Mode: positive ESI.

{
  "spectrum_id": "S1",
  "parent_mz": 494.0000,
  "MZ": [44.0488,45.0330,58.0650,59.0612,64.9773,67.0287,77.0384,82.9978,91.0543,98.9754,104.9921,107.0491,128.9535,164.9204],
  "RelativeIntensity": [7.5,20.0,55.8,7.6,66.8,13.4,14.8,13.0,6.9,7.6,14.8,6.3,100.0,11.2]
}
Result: Low-mass fragments fit 107.0491 C7H7O+, 91.0543 C7H7+, 77.0384 C6H5+, 67.0287 C3H3N2+, 58.0650 C3H8N+. No formula scored well. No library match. tR 1.9 min.

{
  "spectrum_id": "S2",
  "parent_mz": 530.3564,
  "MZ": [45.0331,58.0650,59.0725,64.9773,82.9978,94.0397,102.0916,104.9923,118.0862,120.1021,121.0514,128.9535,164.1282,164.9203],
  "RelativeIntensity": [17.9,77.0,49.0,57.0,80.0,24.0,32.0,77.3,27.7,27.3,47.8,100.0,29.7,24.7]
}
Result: Low-mass fragments fit 164.1282 C7H18NO3+, 120.1021 C5H14NO2+, 118.0862 C5H12NO2+, 102.0916 C5H12NO+, 94.0397 C4H4N3+, 58.0650 C3H8N+, 45.0331 C2H5O+. No formula scored well. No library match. tR 1.9 min.

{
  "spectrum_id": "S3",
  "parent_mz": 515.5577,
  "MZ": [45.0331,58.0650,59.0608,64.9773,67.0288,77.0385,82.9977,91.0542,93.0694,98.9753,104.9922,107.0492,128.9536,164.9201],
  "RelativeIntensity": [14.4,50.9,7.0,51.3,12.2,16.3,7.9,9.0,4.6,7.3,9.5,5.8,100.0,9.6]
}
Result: Low-mass fragments fit 107.0492 C7H7O+, 91.0542 C7H7+, 77.0385 C6H5+, 67.0288 C3H3N2+, 59.0608 C2H7N2+, 58.0650 C3H8N+, 45.0331 C2H5O+. No formula scored well. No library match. tR 1.9 min.

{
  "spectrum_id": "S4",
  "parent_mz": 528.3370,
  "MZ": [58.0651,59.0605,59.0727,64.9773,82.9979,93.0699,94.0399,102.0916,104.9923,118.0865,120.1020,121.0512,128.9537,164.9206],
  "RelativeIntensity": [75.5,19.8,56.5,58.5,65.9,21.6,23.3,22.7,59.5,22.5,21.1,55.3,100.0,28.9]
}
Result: Low-mass fragments fit 120.1020 C5H14NO2+, 118.0865 C5H12NO2+, 102.0916 C5H12NO+, 94.0399 C4H4N3+, 93.0699 C7H9+, 59.0605 C2H7N2+, 58.0651 C3H8N+. No formula scored well. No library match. tR 1.9 min.

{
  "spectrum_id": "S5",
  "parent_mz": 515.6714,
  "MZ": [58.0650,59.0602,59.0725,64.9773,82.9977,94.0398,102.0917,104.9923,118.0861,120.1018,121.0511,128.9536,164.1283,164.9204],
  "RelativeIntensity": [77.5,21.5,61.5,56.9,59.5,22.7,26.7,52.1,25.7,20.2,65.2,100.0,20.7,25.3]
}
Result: Low-mass fragments fit 164.1283 C7H18NO3+, 120.1018 C5H14NO2+, 118.0861 C5H12NO2+, 102.0917 C5H12NO+, 94.0398 C4H4N3+, 59.0602 C2H7N2+, 58.0650 C3H8N+. No formula scored well. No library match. tR 1.9 min.

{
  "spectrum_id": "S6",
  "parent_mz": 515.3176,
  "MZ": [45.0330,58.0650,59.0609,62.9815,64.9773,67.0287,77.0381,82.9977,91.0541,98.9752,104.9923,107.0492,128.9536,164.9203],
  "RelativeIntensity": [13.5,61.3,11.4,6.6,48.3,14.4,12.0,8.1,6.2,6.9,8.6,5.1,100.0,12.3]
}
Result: Low-mass fragments fit 107.0492 C7H7O+, 91.0541 C7H7+, 67.0287 C3H3N2+, 58.0650 C3H8N+. No formula scored well. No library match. tR 2.0 min.

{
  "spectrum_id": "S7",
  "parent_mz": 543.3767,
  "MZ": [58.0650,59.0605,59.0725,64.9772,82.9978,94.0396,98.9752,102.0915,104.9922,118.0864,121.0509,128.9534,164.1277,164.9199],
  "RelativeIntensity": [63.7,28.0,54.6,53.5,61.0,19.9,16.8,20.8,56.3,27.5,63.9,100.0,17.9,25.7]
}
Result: Low-mass fragments fit 118.0864 C5H12NO2+, 102.0915 C5H12NO+, 94.0396 C4H4N3+, 59.0605 C2H7N2+, 58.0650 C3H8N+. No formula scored well. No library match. tR 2.0 min.

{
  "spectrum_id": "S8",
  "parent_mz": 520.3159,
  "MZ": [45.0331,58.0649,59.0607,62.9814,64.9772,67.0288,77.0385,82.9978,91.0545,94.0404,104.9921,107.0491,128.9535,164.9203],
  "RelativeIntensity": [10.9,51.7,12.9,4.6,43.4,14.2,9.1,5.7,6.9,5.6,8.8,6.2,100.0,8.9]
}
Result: Low-mass fragments fit 107.0491 C7H7O+, 94.0404 C4H4N3+, 91.0545 C7H7+, 77.0385 C6H5+, 67.0288 C3H3N2+, 59.0607 C2H7N2+, 58.0649 C3H8N+, 45.0331 C2H5O+. No formula scored well. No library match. tR 2.0 min.

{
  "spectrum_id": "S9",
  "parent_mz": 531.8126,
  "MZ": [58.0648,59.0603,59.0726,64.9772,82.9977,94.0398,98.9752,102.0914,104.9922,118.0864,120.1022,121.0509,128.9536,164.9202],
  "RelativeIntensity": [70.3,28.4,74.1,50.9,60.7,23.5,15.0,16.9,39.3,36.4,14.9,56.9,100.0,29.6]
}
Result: Low-mass fragments fit 120.1022 C5H14NO2+, 118.0864 C5H12NO2+, 102.0914 C5H12NO+, 94.0398 C4H4N3+, 59.0603 C2H7N2+, 58.0648 C3H8N+. No formula scored well. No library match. tR 2.0 min.

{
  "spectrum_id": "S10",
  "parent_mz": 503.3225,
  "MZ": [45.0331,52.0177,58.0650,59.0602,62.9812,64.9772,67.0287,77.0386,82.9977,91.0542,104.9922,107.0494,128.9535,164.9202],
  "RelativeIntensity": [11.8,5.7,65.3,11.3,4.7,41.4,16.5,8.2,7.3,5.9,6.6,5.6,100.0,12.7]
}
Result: Low-mass fragments fit 107.0494 C7H7O+, 91.0542 C7H7+, 77.0386 C6H5+, 67.0287 C3H3N2+, 59.0602 C2H7N2+, 58.0650 C3H8N+, 45.0331 C2H5O+. No formula scored well. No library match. tR 2.0 min.

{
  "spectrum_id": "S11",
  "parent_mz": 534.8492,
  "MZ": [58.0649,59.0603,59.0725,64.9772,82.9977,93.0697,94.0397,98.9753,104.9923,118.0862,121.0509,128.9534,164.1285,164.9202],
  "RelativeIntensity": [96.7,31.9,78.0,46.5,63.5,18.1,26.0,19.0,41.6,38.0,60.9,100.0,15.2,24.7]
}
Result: Low-mass fragments fit 164.1285 C7H18NO3+, 118.0862 C5H12NO2+, 94.0397 C4H4N3+, 93.0697 C7H9+, 59.0603 C2H7N2+, 58.0649 C3H8N+. No formula scored well. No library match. tR 2.0 min.

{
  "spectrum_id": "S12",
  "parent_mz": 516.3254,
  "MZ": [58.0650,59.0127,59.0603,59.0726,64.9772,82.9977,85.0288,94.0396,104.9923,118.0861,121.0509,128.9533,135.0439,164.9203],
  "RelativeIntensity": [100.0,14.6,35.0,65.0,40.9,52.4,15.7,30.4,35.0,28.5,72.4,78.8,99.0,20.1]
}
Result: Low-mass fragments fit 118.0861 C5H12NO2+, 94.0396 C4H4N3+, 85.0288 C4H5O2+, 59.0603 C2H7N2+, 59.0127 C2H3O2+, 58.0650 C3H8N+. No formula scored well. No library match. tR 2.0 min.

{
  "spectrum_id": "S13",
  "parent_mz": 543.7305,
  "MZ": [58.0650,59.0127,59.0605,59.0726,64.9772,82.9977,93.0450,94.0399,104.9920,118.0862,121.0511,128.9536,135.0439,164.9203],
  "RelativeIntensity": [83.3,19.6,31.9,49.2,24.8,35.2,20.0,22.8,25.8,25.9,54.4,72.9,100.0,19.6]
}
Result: Low-mass fragments fit 118.0862 C5H12NO2+, 94.0399 C4H4N3+, 93.0450 C5H5N2+, 59.0605 C2H7N2+, 59.0127 C2H3O2+, 58.0650 C3H8N+. No formula scored well. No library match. tR 2.0 min.

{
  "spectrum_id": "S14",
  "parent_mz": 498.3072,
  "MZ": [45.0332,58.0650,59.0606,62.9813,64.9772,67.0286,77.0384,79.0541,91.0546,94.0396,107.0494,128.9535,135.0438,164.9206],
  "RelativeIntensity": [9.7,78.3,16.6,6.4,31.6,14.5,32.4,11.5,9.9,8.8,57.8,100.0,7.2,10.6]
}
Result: Low-mass fragments fit 107.0494 C7H7O+, 94.0396 C4H4N3+, 91.0546 C7H7+, 79.0541 C6H7+, 77.0384 C6H5+, 59.0606 C2H7N2+, 58.0650 C3H8N+, 45.0332 C2H5O+. No formula scored well. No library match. tR 2.0 min.

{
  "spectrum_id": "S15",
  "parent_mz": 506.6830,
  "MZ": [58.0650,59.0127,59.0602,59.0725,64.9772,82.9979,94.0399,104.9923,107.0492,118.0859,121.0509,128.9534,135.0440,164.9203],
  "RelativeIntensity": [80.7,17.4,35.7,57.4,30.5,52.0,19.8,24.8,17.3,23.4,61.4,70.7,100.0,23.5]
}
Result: Low-mass fragments fit 118.0859 C5H12NO2+, 107.0492 C7H7O+, 94.0399 C4H4N3+, 59.0602 C2H7N2+, 59.0127 C2H3O2+, 58.0650 C3H8N+. No formula scored well. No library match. tR 2.0 min.

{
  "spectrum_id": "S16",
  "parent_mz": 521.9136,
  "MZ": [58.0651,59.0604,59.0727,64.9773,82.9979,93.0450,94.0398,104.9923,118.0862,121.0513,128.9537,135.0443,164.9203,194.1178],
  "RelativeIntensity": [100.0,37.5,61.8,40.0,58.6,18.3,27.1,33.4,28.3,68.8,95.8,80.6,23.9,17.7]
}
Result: Low-mass fragments fit 118.0862 C5H12NO2+, 94.0398 C4H4N3+, 93.0450 C5H5N2+, 59.0604 C2H7N2+, 58.0651 C3H8N+. No formula scored well. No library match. tR 2.1 min.

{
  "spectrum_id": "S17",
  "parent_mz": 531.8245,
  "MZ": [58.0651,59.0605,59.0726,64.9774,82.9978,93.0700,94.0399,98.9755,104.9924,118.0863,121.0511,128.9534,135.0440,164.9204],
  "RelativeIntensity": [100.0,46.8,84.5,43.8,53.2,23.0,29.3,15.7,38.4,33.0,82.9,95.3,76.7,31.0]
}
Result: Low-mass fragments fit 118.0863 C5H12NO2+, 94.0399 C4H4N3+, 93.0700 C7H9+, 59.0605 C2H7N2+, 58.0651 C3H8N+. No formula scored well. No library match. tR 2.1 min.

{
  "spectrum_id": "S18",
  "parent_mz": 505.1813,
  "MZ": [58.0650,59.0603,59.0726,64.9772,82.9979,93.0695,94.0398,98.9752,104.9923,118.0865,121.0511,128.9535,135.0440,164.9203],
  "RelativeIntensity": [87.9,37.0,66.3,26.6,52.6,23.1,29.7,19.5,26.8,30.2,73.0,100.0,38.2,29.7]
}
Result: Low-mass fragments fit 118.0865 C5H12NO2+, 94.0398 C4H4N3+, 93.0695 C7H9+, 59.0603 C2H7N2+, 58.0650 C3H8N+. No formula scored well. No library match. tR 2.1 min.

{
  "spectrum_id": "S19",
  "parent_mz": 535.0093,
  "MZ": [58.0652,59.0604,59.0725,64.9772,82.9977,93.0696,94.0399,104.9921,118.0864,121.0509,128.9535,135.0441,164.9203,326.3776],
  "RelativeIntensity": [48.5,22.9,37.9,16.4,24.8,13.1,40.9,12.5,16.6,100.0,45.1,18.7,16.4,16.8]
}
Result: Low-mass fragments fit 118.0864 C5H12NO2+, 94.0399 C4H4N3+, 93.0696 C7H9+, 59.0604 C2H7N2+, 58.0652 C3H8N+. No formula scored well. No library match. tR 2.1 min.

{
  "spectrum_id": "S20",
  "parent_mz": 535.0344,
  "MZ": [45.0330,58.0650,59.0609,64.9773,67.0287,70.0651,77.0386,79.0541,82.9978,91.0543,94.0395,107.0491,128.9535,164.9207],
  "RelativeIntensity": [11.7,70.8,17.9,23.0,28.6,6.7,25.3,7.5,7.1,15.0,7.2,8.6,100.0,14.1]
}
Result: Low-mass fragments fit 107.0491 C7H7O+, 91.0543 C7H7+, 79.0541 C6H7+, 77.0386 C6H5+, 70.0651 C4H8N+, 67.0287 C3H3N2+, 58.0650 C3H8N+. No formula scored well. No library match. tR 2.1 min.

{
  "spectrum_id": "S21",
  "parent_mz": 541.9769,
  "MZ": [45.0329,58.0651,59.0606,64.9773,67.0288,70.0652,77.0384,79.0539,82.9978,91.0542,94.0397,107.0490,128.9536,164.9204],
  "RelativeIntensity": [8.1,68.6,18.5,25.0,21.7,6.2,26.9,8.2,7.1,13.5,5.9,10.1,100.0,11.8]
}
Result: Low-mass fragments fit 107.0490 C7H7O+, 94.0397 C4H4N3+, 91.0542 C7H7+, 79.0539 C6H7+, 77.0384 C6H5+, 70.0652 C4H8N+, 67.0288 C3H3N2+, 59.0606 C2H7N2+, 58.0651 C3H8N+. No formula scored well. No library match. tR 2.1 min.

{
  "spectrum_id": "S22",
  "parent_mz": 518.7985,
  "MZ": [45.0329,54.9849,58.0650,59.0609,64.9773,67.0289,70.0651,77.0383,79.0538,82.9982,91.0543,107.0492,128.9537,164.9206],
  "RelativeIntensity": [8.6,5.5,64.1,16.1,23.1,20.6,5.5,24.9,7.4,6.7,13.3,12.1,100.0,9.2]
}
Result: Low-mass fragments fit 107.0492 C7H7O+, 91.0543 C7H7+, 77.0383 C6H5+, 70.0651 C4H8N+, 67.0289 C3H3N2+, 59.0609 C2H7N2+, 58.0650 C3H8N+. No formula scored well. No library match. tR 2.1 min.

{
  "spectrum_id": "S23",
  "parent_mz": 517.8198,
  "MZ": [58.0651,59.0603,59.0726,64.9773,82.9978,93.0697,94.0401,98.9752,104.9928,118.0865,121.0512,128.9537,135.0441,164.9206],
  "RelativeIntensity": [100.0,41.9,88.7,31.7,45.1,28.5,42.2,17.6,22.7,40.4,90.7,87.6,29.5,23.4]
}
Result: Low-mass fragments fit 118.0865 C5H12NO2+, 94.0401 C4H4N3+, 93.0697 C7H9+, 59.0603 C2H7N2+, 58.0651 C3H8N+. No formula scored well. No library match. tR 2.2 min.

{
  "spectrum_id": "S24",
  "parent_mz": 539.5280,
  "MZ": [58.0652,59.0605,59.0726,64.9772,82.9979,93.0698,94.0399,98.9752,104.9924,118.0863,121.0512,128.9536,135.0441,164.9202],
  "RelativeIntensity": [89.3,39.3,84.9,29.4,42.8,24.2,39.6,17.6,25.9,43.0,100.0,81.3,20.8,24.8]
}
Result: Low-mass fragments fit 118.0863 C5H12NO2+, 94.0399 C4H4N3+, 93.0698 C7H9+, 59.0605 C2H7N2+, 58.0652 C3H8N+. No formula scored well. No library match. tR 2.2 min.

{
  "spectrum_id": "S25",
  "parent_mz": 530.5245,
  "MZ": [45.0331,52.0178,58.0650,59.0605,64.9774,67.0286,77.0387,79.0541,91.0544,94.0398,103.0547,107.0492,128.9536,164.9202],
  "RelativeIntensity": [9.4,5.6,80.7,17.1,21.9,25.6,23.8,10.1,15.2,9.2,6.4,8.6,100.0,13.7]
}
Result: Low-mass fragments fit 107.0492 C7H7O+, 103.0547 C8H7+, 94.0398 C4H4N3+, 91.0544 C7H7+, 79.0541 C6H7+, 77.0387 C6H5+, 59.0605 C2H7N2+, 58.0650 C3H8N+, 52.0178 C3H2N+, 45.0331 C2H5O+. No formula scored well. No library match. tR 2.2 min.

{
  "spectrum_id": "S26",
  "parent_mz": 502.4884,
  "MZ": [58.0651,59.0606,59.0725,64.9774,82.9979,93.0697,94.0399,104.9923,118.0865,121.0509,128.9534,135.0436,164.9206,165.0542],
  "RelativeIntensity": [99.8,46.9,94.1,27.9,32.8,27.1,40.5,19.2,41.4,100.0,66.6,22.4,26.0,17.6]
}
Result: Low-mass fragments fit 118.0865 C5H12NO2+, 94.0399 C4H4N3+, 93.0697 C7H9+, 59.0606 C2H7N2+, 58.0651 C3H8N+. No formula scored well. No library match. tR 2.2 min.

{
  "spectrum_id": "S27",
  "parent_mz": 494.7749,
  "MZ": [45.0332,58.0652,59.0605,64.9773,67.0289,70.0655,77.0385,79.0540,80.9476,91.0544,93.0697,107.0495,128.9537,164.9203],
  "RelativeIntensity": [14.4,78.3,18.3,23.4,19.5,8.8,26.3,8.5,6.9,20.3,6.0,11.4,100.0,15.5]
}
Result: Low-mass fragments fit 107.0495 C7H7O+, 93.0697 C7H9+, 91.0544 C7H7+, 79.0540 C6H7+, 77.0385 C6H5+, 70.0655 C4H8N+, 67.0289 C3H3N2+, 59.0605 C2H7N2+, 58.0652 C3H8N+, 45.0332 C2H5O+. No formula scored well. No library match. tR 2.2 min.

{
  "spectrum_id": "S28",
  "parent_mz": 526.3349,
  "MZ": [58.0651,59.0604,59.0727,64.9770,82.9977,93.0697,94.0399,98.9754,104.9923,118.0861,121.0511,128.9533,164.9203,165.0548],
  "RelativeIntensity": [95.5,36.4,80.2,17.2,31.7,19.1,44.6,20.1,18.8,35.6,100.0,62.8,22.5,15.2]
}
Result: Low-mass fragments fit 118.0861 C5H12NO2+, 94.0399 C4H4N3+, 93.0697 C7H9+, 59.0604 C2H7N2+, 58.0651 C3H8N+. No formula scored well. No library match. tR 2.2 min.

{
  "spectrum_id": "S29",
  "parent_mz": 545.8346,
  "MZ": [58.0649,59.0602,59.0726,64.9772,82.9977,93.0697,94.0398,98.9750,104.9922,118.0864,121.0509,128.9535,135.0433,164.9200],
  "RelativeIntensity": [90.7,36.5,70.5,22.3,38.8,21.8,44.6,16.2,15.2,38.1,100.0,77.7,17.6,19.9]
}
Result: Low-mass fragments fit 118.0864 C5H12NO2+, 94.0398 C4H4N3+, 93.0697 C7H9+, 59.0602 C2H7N2+, 58.0649 C3H8N+. No formula scored well. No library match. tR 2.2 min.

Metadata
Organism listed for the study: Water
Material: river water passive sampler extract
Method: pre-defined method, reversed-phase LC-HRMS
